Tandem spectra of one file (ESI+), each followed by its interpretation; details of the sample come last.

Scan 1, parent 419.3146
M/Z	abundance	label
43.053	0.05	C3H7+
45.046	0.79
57.070	0.65	C4H9+
59.060	0.19
69.070	0.09	C5H9+
71.086	0.72	C5H11+
72.089	0.13
81.067	0.17
85.102	0.82	C6H13+
97.101	0.23	C7H13+
100.114	0.06
149.023	1.00	C8H5O3+
149.094	0.07
167.031	0.12
178.113	0.10
288.150	0.12
293.169	0.09
334.138	0.12
375.321	0.09
377.211	0.27
Annotation: Ion C26H43O4+, likely [M+H]+ of C26H42O4; structure open. Confidence 0.88.
Structure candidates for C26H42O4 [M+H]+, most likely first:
- Diisononyl phthalate, CC(C)CCCCCCOC(=O)c1ccccc1C(=O)OCCCCCCC(C)C: 0.19
- Bis(3,5,5-trimethylhexyl) phthalate, CC(CCOC(=O)c1ccccc1C(=O)OCCC(C)CC(C)(C)C)CC(C)(C)C: 0.09
- bis(4,6-dimethylheptyl) benzene-1,2-dicarboxylate, CC(C)CC(C)CCCOC(=O)c1ccccc1C(=O)OCCCC(C)CC(C)C: 0.08
- bis(4,5-dimethylheptyl) benzene-1,2-dicarboxylate, CCC(C)C(C)CCCOC(=O)c1ccccc1C(=O)OCCCC(C)C(C)CC: 0.07
- bis(4,5,5-trimethylhexyl) benzene-1,2-dicarboxylate, CC(CCCOC(=O)c1ccccc1C(=O)OCCCC(C)C(C)(C)C)C(C)(C)C: 0.04
- other: 0.53

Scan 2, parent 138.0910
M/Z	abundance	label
55.055	0.04	C4H7+ (loss of C4H5NO)
67.055	0.04	C5H7+ (loss of C3H5NO)
69.043	0.05
69.070	0.04	C5H9+ (loss of C3H3NO)
79.054	0.05	C6H7+ (loss of C2H5NO)
83.012	0.05
91.054	0.03	C7H7+ (loss of CH5NO)
92.050	0.03	C6H6N+ (loss of C2H6O)
93.070	0.06	C7H9+ (loss of CH3NO)
94.066	0.19	C6H8N+ (loss of C2H4O)
95.073	0.12
96.065	0.03
96.080	0.10	C6H10N+ (loss of C2H2O)
103.052	0.04
106.065	0.05	C7H8N+ (loss of CH4O)
110.099	0.03
120.076	0.02
121.088	0.42	C8H11N+•
123.067	0.05	C7H9NO+•
138.091	1.00	precursor
Annotation: Ion C8H12NO+, likely [M+H]+ of C8H11NO; structure open. Confidence 0.71.
Structure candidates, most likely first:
- 2,4,6-Trimethylpyridine 1-oxide, Cc1cc(C)[n+]([O-])c(C)c1 as [M+H]+: 0.25
- 1-hydroxy-2,4,5-trimethylpyridin-1-ium, Cc1cc(C)[n+](O)cc1C as [M]+: 0.13
- 1-hydroxy-2,3,6-trimethylpyridin-1-ium, Cc1ccc(C)[n+](O)c1C as [M]+: 0.09
- 1-hydroxy-2,3,4-trimethylpyridin-1-ium, Cc1cc[n+](O)c(C)c1C as [M]+: 0.07
- 2,3,5-trimethyl-1-oxidopyridin-1-ium, Cc1cc(C)c(C)[n+]([O-])c1 as [M+H]+: 0.04
- other: 0.42

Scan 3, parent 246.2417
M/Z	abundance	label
41.039	0.10	C3H5+
44.050	0.32
57.071	0.08
58.074	0.06
72.080	0.04
88.075	0.36
102.092	0.26
106.085	0.23
133.088	0.03
148.086	0.03
200.086	0.02
201.067	0.05
228.228	0.13
230.060	0.10
246.241	1.00	precursor
Annotation: Tentative composition C14H32NO2+. The call may need more than this one scan. Confidence 0.60.

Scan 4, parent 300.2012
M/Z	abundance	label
44.049	0.09
45.034	0.97	C2H5O+
69.070	0.09	C5H9+
73.064	0.05	C4H9O+
89.060	1.00	C4H9O2+
109.100	0.13	C8H13+
133.085	0.30	C6H13O3+
177.109	0.20
178.113	0.11
198.056	0.04
210.186	0.10
220.167	0.14
239.185	0.08
282.254	0.06
Annotation: Likely Hexaethylene glycol, OCCOCCOCCOCCOCCOCCO (C12H26O7, [M+NH4]+). Confidence 0.88.
Structure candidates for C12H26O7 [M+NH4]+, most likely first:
- Hexaethylene glycol, OCCOCCOCCOCCOCCOCCO: 0.88
- other: 0.12

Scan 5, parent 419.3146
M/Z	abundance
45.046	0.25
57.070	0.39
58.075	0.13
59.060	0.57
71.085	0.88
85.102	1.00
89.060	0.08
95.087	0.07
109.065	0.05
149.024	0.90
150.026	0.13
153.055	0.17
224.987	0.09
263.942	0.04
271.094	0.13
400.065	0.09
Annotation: Ranked ion formulas (unconfirmed): C26H43O4+ 0.76. If C26H43O4+: fragment formulas: 153.055 C8H9O3+, 149.024 C8H5O3+, 109.065 C7H9O+, 85.102 C6H13+, 71.085 C5H11+, 57.070 C4H9+. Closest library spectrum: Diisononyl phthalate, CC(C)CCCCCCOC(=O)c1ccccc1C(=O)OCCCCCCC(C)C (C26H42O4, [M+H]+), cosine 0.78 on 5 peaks; too weak to name it.

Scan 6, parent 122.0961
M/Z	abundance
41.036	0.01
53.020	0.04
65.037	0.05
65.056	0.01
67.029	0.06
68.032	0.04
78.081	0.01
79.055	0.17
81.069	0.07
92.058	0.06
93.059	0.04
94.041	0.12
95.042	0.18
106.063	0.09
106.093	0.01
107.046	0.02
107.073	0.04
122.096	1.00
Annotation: Composition C8H12N+; not identified further.

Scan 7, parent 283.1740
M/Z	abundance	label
45.034	1.00	C2H5O+
46.037	0.05
89.060	0.22	C4H9O2+
133.084	0.10
142.122	0.05
177.088	0.07
177.112	0.05	C8H17O4+
Annotation: Tentatively Hexaethylene glycol, OCCOCCOCCOCCOCCOCCO (C12H26O7, [M+H]+). The call may need more than this one scan. Confidence 0.58.
Structure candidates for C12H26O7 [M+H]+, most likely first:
- Hexaethylene glycol, OCCOCCOCCOCCOCCOCCO: 0.58
- other: 0.42

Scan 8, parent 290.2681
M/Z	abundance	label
56.050	0.22	C3H6N+
57.071	0.06
58.066	0.45	C3H8N+
81.071	0.12	C6H9+
85.102	0.04	C6H13+
88.074	0.07
97.102	0.11	C7H13+
109.102	0.14
122.081	0.17	C4H12NO3+
175.027	0.06
216.986	0.07
228.231	0.08	C14H30NO+ (loss of C2H6O2)
242.246	0.67	C15H32NO+ (loss of CH4O2)
243.052	0.03
243.245	0.06
245.192	0.11
248.149	0.05
290.267	1.00	precursor
Annotation: Ion C16H36NO3+, likely [M+H]+ of C16H35NO3; structure open. Confidence 0.76.
Structure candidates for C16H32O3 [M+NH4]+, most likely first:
- 16-hydroxypalmitic acid, O=C(O)CCCCCCCCCCCCCCCO: 0.18
- hydroxyhexadecanoate, CCCCCCCCCCCCCCC(O)C(=O)O: 0.07
- other: 0.75

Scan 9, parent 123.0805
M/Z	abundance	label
43.018	0.28	C2H3O+ (loss of C6H8)
55.054	1.00	C4H7+ (loss of C4H4O)
67.054	0.28	C5H7+ (loss of C3H4O)
77.038	0.34	C6H5+ (loss of C2H6O)
79.055	0.12
81.033	0.10	C5H5O+ (loss of C3H6)
81.067	0.07
82.052	0.16
83.060	0.24
95.022	0.05
95.058	0.17
107.065	0.21
123.080	0.61	precursor
Annotation: Ion C8H11O+, likely [M+H]+ of C8H10O; structure open. Confidence 0.76.
Structure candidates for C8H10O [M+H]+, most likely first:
- tricyclo[3.3.0.02,4]octan-7-one, O=C1CC2C(C1)C1CC21: 0.16
- 2-methyl-5,6-dihydro-4H-cyclopenta[b]furan, Cc1cc2c(o1)CCC2: 0.07
- oct-5-en-2-yn-4-one, CC#CC(=O)C=CCC: 0.06
- other: 0.71

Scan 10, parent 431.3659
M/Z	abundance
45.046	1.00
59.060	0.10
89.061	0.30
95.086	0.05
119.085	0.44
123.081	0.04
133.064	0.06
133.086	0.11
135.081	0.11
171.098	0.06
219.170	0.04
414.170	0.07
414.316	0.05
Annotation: Small ions: 135.081 C9H11O+, 119.085 C9H11+, 59.060 C2H7N2+.

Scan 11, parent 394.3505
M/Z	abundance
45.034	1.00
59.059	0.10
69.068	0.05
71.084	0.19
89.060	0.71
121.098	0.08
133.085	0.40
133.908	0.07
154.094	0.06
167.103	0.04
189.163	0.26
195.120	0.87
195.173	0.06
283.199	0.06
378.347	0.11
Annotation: Small ions: 89.060 C4H9O2+, 71.084 C5H11+, 45.034 C2H5O+. Possible markers: 89.060 (polyethylene glycol unit).

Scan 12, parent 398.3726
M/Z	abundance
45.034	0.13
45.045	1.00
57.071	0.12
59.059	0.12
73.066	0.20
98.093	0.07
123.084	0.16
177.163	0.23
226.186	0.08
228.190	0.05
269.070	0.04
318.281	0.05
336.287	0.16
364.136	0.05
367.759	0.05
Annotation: Small ions: 59.059 C2H7N2+, 57.071 C4H9+, 45.034 C2H5O+. Ranked ion formulas (unconfirmed): C23H48N3O2+ 0.32.

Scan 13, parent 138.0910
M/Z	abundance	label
43.019	0.11
43.055	0.03	C3H7+ (loss of C5H5NO)
67.019	0.03	C4H3O+ (loss of C4H9N)
68.058	0.03
81.058	0.03
91.050	0.03
93.069	0.04	C7H9+ (loss of CH3NO)
94.065	0.06	C6H8N+ (loss of C2H4O)
95.073	0.04
96.079	0.02
106.064	0.04
110.095	0.04	C7H12N+ (loss of CO)
121.088	0.60	C8H11N+•
138.090	1.00	precursor
Annotation: Ion C8H12NO+, likely [M+H]+ of C8H11NO; structure open. Confidence 0.71.
Structure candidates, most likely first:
- 2,4,6-Trimethylpyridine 1-oxide, Cc1cc(C)[n+]([O-])c(C)c1 as [M+H]+: 0.25
- 1-hydroxy-2,4,5-trimethylpyridin-1-ium, Cc1cc(C)[n+](O)cc1C as [M]+: 0.13
- 1-hydroxy-2,3,6-trimethylpyridin-1-ium, Cc1ccc(C)[n+](O)c1C as [M]+: 0.09
- 1-hydroxy-2,3,4-trimethylpyridin-1-ium, Cc1cc[n+](O)c(C)c1C as [M]+: 0.07
- 2,3,5-trimethyl-1-oxidopyridin-1-ium, Cc1cc(C)c(C)[n+]([O-])c1 as [M+H]+: 0.04
- other: 0.42

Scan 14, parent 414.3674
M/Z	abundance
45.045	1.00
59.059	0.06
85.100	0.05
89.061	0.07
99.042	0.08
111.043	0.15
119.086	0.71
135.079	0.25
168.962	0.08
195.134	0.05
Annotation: Ranked ion formulas (unconfirmed): C23H48N3O3+ 0.57. The first would be C23H47N3O3 as [M+H]+. If C23H48N3O3+: fragment formulas: 119.086 C9H11+, 111.043 C6H7O2+, 85.100 C6H13+.

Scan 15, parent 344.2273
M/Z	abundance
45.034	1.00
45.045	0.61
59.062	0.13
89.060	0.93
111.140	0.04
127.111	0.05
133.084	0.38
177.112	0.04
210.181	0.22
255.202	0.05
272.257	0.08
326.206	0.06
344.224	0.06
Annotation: Small ions: 89.060 C4H9O2+, 45.034 C2H5O+. Possible markers: 89.060 (polyethylene glycol unit).

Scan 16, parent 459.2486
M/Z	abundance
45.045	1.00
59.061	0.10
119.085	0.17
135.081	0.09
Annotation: Small ions: 135.081 C9H11O+, 119.085 C9H11+, 59.061 C2H7N2+.

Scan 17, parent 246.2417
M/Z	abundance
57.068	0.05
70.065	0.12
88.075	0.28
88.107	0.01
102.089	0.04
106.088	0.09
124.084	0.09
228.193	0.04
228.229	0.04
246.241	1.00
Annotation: Composition C14H32NO2+; not identified further. A better scan would help confirm this. Confidence 0.94.

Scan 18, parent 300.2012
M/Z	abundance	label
45.035	0.60
62.060	0.06
89.060	1.00	C4H9O2+
90.090	0.10
133.086	0.50	C6H13O3+
177.109	0.10
210.186	0.12
237.201	0.07
250.255	0.11
Annotation: Likely Hexaethylene glycol, OCCOCCOCCOCCOCCOCCO (C12H26O7, [M+NH4]+). Confidence 0.89.
Structure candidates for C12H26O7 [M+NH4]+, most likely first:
- Hexaethylene glycol, OCCOCCOCCOCCOCCOCCO: 0.89
- other: 0.11

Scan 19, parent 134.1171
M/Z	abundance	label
58.064	0.12	C3H8N+ (loss of C3H8O2)
64.927	0.35
73.090	0.11
74.058	0.07
86.097	1.00	C5H12N+ (loss of CH4O2)
88.075	0.06	C4H10NO+ (loss of C2H6O)
92.055	0.10
106.066	0.05
134.117	0.19	precursor
Annotation: Tentative composition C6H16NO2+. The call may need more than this one scan. Confidence 0.84.

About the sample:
Organism: Homo sapiens
Acquired on: 6545 Q-TOF LC/MS
Dataset: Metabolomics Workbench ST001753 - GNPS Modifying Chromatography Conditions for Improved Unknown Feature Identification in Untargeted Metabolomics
